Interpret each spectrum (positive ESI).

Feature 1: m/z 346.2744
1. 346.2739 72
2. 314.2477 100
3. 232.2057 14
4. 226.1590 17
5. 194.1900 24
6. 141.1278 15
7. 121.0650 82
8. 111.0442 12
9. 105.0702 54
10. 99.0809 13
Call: Ion C22H36NO2+, likely [M+H]+ of C22H35NO2; structure open. Elutes at 225 s.
Peaks:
346.2739 C22H36NO2+ precursor
314.2477 C21H32NO+
232.2057 C16H26N+
194.1900 C13H24N+
141.1278 C9H17O+
121.0650 C8H9O+
111.0442 C6H7O2+
105.0702 C8H9+
99.0809 C6H11O+

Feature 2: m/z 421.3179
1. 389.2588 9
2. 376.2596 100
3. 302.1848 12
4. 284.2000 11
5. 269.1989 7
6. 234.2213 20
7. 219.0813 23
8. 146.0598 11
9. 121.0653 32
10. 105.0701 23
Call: Low-mass fragments fit 121.0653 C8H9O+, 105.0701 C8H9+. Elutes at 244 s.

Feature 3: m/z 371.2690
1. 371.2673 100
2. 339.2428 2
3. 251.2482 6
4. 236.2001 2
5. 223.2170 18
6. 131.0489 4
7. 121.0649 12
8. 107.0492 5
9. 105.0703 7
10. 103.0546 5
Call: Neutral losses: CH4O to 339.2428. Formula candidates: C23H35N2O2+ (61% of fragment height). If right, neutral C23H34N2O2, [M+H]+. If C23H35N2O2+: fragment formulas: 251.2482 C16H31N2+, 223.2170 C14H27N2+, 131.0489 C9H7O+, 121.0649 C8H9O+, 107.0492 C7H7O+, 105.0703 C8H9+, 103.0546 C8H7+. Elutes at 239 s.

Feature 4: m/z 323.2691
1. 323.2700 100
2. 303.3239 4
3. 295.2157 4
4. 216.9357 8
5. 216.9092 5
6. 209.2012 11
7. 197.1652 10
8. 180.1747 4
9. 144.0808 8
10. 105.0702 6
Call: Tentative composition C19H35N2O2+. A better scan would help confirm this. Elutes at 225 s.
Peaks:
323.2700 C19H35N2O2+ precursor
209.2012 C13H25N2+
197.1652 C11H21N2O+
180.1747 C12H22N+
144.0808 C10H10N+
105.0702 C8H9+

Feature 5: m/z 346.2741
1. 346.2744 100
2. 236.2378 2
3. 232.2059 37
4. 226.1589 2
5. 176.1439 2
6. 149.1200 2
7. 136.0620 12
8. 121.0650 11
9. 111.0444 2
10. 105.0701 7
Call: Ion C22H36NO2+, likely [M+H]+ of C22H35NO2; structure open. Elutes at 241 s.
Candidates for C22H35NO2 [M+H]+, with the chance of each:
Secoverine, CCN(CCCC(=O)C1CCCCC1)C(C)Cc1ccc(OC)cc1, p=10%
none of these, p=90%
Peaks:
346.2744 C22H36NO2+ precursor
236.2378 C16H30N+
232.2059 C16H26N+
176.1439 C12H18N+
121.0650 C8H9O+
111.0444 C6H7O2+
105.0701 C8H9+

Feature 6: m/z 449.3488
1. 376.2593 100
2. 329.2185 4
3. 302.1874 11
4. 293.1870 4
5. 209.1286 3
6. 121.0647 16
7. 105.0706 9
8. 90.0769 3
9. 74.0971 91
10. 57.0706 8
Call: Low-mass fragments fit 121.0647 C8H9O+, 105.0706 C8H9+, 74.0971 C4H12N+. Elutes at 226 s.

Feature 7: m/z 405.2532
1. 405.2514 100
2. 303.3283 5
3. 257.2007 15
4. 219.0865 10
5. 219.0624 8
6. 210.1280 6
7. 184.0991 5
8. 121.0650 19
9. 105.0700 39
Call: Low-mass fragments fit 121.0650 C8H9O+, 105.0700 C8H9+. Elutes at 241 s.

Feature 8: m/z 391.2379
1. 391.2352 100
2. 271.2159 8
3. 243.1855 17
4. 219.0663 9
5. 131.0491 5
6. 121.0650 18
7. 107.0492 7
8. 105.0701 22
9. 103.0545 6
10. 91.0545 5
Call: Formula candidates: C25H31N2O2+ (64% of fragment height). If right, neutral C25H30N2O2, [M+H]+. If C25H31N2O2+: main product ions: 243.1855 C16H23N2+, 131.0491 C9H7O+, 121.0650 C8H9O+, 107.0492 C7H7O+, 105.0701 C8H9+, 103.0545 C8H7+, 91.0545 C7H7+. Elutes at 227 s.

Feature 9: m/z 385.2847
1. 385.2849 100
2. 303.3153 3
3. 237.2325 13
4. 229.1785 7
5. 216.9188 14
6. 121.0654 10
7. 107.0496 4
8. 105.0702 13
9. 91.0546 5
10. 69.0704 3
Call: Composition C24H37N2O2+; not identified further. This ion alone may not settle the call. Elutes at 243 s.
Peaks:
385.2849 C24H37N2O2+ precursor
237.2325 C15H29N2+
121.0654 C8H9O+
107.0496 C7H7O+
105.0702 C8H9+
91.0546 C7H7+
69.0704 C5H9+

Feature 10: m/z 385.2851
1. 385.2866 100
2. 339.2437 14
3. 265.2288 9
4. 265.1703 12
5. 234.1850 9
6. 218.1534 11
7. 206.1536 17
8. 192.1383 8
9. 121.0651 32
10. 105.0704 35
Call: Tentative composition C24H37N2O2+. Elutes at 224 s.
Peaks:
385.2866 C24H37N2O2+ precursor
339.2437 C22H31N2O+
265.2288 C16H29N2O+
234.1850 C15H24NO+
206.1536 C13H20NO+
192.1383 C12H18NO+
121.0651 C8H9O+
105.0704 C8H9+

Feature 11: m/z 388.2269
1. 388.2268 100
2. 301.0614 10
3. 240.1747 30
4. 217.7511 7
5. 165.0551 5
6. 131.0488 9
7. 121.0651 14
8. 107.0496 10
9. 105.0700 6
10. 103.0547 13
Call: Tentative composition C26H30NO2+. Elutes at 238 s.
Peaks:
388.2268 C26H30NO2+ precursor
240.1747 C17H22N+
131.0488 C9H7O+
121.0651 C8H9O+
107.0496 C7H7O+
105.0700 C8H9+
103.0547 C8H7+

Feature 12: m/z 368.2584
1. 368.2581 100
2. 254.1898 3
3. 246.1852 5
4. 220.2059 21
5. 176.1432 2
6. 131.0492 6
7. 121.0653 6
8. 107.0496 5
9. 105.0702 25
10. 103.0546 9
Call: Ion C24H34NO2+, likely [M+H]+ of C24H33NO2; structure open. Elutes at 244 s.
Peaks:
368.2581 C24H34NO2+ precursor
246.1852 C16H24NO+
220.2059 C15H26N+
176.1432 C12H18N+
131.0492 C9H7O+
121.0653 C8H9O+
107.0496 C7H7O+
105.0702 C8H9+
103.0546 C8H7+

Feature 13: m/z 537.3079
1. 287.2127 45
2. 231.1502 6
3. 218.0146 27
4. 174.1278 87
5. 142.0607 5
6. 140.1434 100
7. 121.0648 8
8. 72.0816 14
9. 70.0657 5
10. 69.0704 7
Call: Low-mass fragments fit 174.1278 C12H16N+, 140.1434 C9H18N+, 121.0648 C8H9O+, 70.0657 C4H8N+, 69.0704 C5H9+. Elutes at 236 s.

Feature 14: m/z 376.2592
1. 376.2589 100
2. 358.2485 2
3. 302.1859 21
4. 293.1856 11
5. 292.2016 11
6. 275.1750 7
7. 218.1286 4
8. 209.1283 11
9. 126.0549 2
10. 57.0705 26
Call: [M+H]+ of C21H33N3O3, probably CC(C)(C)C(=O)Nc1cc(NC(=O)C(C)(C)C)cc(NC(=O)C(C)(C)C)c1. Elutes at 245 s.

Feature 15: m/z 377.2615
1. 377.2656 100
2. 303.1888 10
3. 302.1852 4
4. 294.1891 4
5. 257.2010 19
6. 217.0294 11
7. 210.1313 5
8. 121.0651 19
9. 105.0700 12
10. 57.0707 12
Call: Low-mass fragments fit 121.0651 C8H9O+, 105.0700 C8H9+. Elutes at 229 s.

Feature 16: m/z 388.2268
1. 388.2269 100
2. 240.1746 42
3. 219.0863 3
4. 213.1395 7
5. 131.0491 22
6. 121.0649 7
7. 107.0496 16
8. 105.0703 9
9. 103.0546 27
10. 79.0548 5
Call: Tentative composition C26H30NO2+. Elutes at 232 s.
Peaks:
388.2269 C26H30NO2+ precursor
240.1746 C17H22N+
131.0491 C9H7O+
121.0649 C8H9O+
107.0496 C7H7O+
105.0703 C8H9+
103.0546 C8H7+
79.0548 C6H7+

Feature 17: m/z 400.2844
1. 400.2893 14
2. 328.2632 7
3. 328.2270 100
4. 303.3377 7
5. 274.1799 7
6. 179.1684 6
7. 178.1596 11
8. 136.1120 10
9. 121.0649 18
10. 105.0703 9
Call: Composition C25H38NO3+; not identified further. Elutes at 224 s.

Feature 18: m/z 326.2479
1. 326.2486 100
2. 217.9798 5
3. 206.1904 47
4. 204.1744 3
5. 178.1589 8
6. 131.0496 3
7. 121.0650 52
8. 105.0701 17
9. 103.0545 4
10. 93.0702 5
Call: Ion C22H32NO+, likely [M+H]+ of C22H31NO; structure open. Elutes at 228 s.
Candidates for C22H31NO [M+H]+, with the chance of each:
Oc1ccc(CCNCCCCCCCCc2ccccc2)cc1 (in silico), p=17%
none of these, p=83%
Peaks:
326.2486 C22H32NO+ precursor
206.1904 C14H24N+
204.1744 C14H22N+
178.1589 C12H20N+
131.0496 C9H7O+
121.0650 C8H9O+
105.0701 C8H9+
103.0545 C8H7+
93.0702 C7H9+

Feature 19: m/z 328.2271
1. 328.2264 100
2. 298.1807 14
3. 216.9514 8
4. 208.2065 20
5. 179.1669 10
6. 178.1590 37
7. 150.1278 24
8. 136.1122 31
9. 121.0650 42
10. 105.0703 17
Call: Composition C21H30NO2+; not identified further. A better scan would help confirm this. Elutes at 234 s.
Peaks:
328.2264 C21H30NO2+ precursor
298.1807 C19H24NO2+
208.2065 C14H26N+
178.1590 C12H20N+
150.1278 C10H16N+
136.1122 C9H14N+
121.0650 C8H9O+
105.0703 C8H9+

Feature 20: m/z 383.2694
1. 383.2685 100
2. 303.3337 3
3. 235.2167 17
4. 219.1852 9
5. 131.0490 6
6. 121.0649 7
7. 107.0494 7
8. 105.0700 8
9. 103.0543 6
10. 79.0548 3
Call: Tentative composition C24H35N2O2+. Elutes at 232 s.
Peaks:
383.2685 C24H35N2O2+ precursor
235.2167 C15H27N2+
219.1852 C14H23N2+
131.0490 C9H7O+
121.0649 C8H9O+
107.0494 C7H7O+
105.0700 C8H9+
103.0543 C8H7+
79.0548 C6H7+

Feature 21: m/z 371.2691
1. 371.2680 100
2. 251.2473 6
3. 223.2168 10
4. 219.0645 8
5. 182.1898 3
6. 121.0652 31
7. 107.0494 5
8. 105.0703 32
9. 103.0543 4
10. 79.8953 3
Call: Formula candidates: C23H35N2O2+ (54% of fragment height). If right, neutral C23H34N2O2, [M+H]+. If C23H35N2O2+: assigned ions: 223.2168 C14H27N2+, 121.0652 C8H9O+, 107.0494 C7H7O+, 105.0703 C8H9+, 103.0543 C8H7+. Elutes at 228 s.

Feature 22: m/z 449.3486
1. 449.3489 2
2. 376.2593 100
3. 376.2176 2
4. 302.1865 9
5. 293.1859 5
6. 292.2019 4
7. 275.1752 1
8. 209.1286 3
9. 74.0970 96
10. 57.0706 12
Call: Formula candidates: C25H45N4O3+ (73% of fragment height). If right, neutral C25H44N4O3, [M+H]+. If C25H45N4O3+: fragment formulas: 376.2593 C21H34N3O3+, 293.1859 C16H25N2O3+, 74.0970 C4H12N+, 57.0706 C4H9+. Elutes at 242 s.

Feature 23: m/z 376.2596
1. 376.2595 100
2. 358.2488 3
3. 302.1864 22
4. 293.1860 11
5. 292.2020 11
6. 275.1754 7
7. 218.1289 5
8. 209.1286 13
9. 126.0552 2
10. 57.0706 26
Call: [M+H]+ of C21H33N3O3, probably CC(C)(C)C(=O)Nc1cc(NC(=O)C(C)(C)C)cc(NC(=O)C(C)(C)C)c1. Elutes at 240 s.
Candidates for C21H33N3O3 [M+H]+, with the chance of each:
CC(C)(C)C(=O)Nc1cc(NC(=O)C(C)(C)C)cc(NC(=O)C(C)(C)C)c1, p=75%
none of these, p=25%
Peaks:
376.2595 C21H34N3O3+ precursor
358.2488 C21H32N3O2+
302.1864 C17H24N3O2+
293.1860 C16H25N2O3+
292.2020 C16H26N3O2+ (piece *Nc1cc(NC(=O)C(C)(C)C)cc(NC(=O)C(C)(C)C)c1)
275.1754 C16H23N2O2+ (piece *c1cc(NC(=O)C(C)(C)C)cc(NC(=O)C(C)(C)C)c1)
218.1289 C12H16N3O+
209.1286 C11H17N2O2+
126.0552 C6H8NO2+
57.0706 C4H9+ (piece *C(C)(C)C)

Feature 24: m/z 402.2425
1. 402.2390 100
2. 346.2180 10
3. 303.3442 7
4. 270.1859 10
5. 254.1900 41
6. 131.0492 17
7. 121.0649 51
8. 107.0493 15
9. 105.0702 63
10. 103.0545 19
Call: Low-mass fragments fit 131.0492 C9H7O+, 121.0649 C8H9O+, 107.0493 C7H7O+, 105.0702 C8H9+, 103.0545 C8H7+. Elutes at 246 s.

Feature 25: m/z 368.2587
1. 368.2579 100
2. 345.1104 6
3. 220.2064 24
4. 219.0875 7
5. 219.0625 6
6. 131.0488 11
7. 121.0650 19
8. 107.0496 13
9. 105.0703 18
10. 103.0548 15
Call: Ion C24H34NO2+, likely [M+H]+ of C24H33NO2; structure open. Elutes at 233 s.
Peaks:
368.2579 C24H34NO2+ precursor
220.2064 C15H26N+
131.0488 C9H7O+
121.0650 C8H9O+
107.0496 C7H7O+
105.0703 C8H9+
103.0548 C8H7+

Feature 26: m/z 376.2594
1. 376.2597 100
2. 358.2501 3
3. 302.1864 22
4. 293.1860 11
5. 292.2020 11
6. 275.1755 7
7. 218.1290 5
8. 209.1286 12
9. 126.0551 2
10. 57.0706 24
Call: [M+H]+ of C21H33N3O3, probably CC(C)(C)C(=O)Nc1cc(NC(=O)C(C)(C)C)cc(NC(=O)C(C)(C)C)c1. Elutes at 234 s.
Candidates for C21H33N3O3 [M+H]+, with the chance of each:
CC(C)(C)C(=O)Nc1cc(NC(=O)C(C)(C)C)cc(NC(=O)C(C)(C)C)c1, p=75%
none of these, p=25%
Peaks:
376.2597 C21H34N3O3+ precursor
358.2501 C21H32N3O2+
302.1864 C17H24N3O2+
293.1860 C16H25N2O3+
292.2020 C16H26N3O2+ (piece *Nc1cc(NC(=O)C(C)(C)C)cc(NC(=O)C(C)(C)C)c1)
275.1755 C16H23N2O2+ (piece *c1cc(NC(=O)C(C)(C)C)cc(NC(=O)C(C)(C)C)c1)
218.1290 C12H16N3O+
209.1286 C11H17N2O2+
126.0551 C6H8NO2+
57.0706 C4H9+ (piece *C(C)(C)C)

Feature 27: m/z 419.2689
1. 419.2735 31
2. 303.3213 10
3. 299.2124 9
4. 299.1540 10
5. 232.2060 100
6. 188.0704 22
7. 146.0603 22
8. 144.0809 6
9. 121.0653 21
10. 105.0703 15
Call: Formula candidates: C27H35N2O2+ (59% of fragment height). If right, neutral C27H34N2O2, [M+H]+. If C27H35N2O2+: main product ions: 299.2124 C19H27N2O+, 232.2060 C16H26N+, 188.0704 C11H10NO2+, 146.0603 C9H8NO+, 144.0809 C10H10N+, 121.0653 C8H9O+, 105.0703 C8H9+. Elutes at 237 s.

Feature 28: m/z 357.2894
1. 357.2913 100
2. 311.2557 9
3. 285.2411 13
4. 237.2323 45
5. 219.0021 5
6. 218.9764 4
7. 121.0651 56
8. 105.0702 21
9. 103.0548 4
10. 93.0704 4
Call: Tentative composition C23H37N2O+. This ion alone may not settle the call. Elutes at 241 s.
Peaks:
357.2913 C23H37N2O+ precursor
237.2323 C15H29N2+
121.0651 C8H9O+
105.0702 C8H9+
103.0548 C8H7+
93.0704 C7H9+

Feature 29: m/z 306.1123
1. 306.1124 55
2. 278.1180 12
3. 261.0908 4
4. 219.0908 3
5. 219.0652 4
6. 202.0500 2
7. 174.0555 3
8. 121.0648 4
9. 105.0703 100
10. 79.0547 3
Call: Ion C19H16NO3+, likely [M+H]+ of C19H15NO3; structure open. Elutes at 239 s.
Candidates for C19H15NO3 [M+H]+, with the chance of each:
O=C1C(=O)c2ccccc2C(O)=C1C=NCCc1ccccc1 (in silico), p=8%
O=CN(CCc1ccccc1)C1=CC(=O)c2ccccc2C1=O (in silico), p=3%
none of these, p=89%
Peaks:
306.1124 C19H16NO3+ precursor
278.1180 C18H16NO2+
121.0648 C8H9O+
105.0703 C8H9+

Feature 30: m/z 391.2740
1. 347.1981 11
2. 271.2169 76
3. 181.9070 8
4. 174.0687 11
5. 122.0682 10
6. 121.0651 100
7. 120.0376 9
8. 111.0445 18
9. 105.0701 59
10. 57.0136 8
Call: Formula candidates: C26H35N2O+ (56% of fragment height). If right, neutral C26H34N2O, [M+H]+. If C26H35N2O+: fragment formulas: 271.2169 C18H27N2+, 121.0651 C8H9O+, 105.0701 C8H9+. Elutes at 239 s.

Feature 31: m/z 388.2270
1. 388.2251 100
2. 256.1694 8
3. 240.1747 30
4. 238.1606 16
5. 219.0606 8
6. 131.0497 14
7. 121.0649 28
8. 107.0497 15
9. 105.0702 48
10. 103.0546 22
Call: Formula candidates: C26H30NO2+ (68% of fragment height). If C26H30NO2+: assigned ions: 256.1694 C17H22NO+, 240.1747 C17H22N+, 238.1606 C17H20N+, 131.0497 C9H7O+, 121.0649 C8H9O+, 107.0497 C7H7O+, 105.0702 C8H9+, 103.0546 C8H7+. Elutes at 227 s.

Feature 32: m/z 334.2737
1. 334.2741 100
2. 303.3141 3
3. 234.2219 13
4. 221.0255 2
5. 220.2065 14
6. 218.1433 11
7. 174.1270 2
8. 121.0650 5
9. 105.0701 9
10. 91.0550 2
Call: Tentative composition C21H36NO2+. Elutes at 244 s.
Peaks:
334.2741 C21H36NO2+ precursor
234.2219 C16H28N+
220.2065 C15H26N+
121.0650 C8H9O+
105.0701 C8H9+
91.0550 C7H7+

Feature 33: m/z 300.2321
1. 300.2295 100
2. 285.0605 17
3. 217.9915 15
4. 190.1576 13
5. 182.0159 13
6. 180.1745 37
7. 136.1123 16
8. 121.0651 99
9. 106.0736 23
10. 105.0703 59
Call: Low-mass fragments fit 136.1123 C9H14N+, 121.0651 C8H9O+, 105.0703 C8H9+. Elutes at 242 s.

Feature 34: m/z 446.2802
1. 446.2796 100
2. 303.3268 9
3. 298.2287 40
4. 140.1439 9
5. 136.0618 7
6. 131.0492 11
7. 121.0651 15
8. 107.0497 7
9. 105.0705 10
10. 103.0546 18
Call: Ion C28H36N3O2+, likely [M+H]+ of C28H35N3O2; structure open. Elutes at 227 s.
Peaks:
446.2796 C28H36N3O2+ precursor
298.2287 C19H28N3+
140.1439 C9H18N+
131.0492 C9H7O+
121.0651 C8H9O+
107.0497 C7H7O+
105.0705 C8H9+
103.0546 C8H7+

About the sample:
Sample origin: Staphylococcus
Mass spectrometer: Q Exactive HF
Preparation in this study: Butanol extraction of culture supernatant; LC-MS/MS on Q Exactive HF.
Run details: medium: BHI
Data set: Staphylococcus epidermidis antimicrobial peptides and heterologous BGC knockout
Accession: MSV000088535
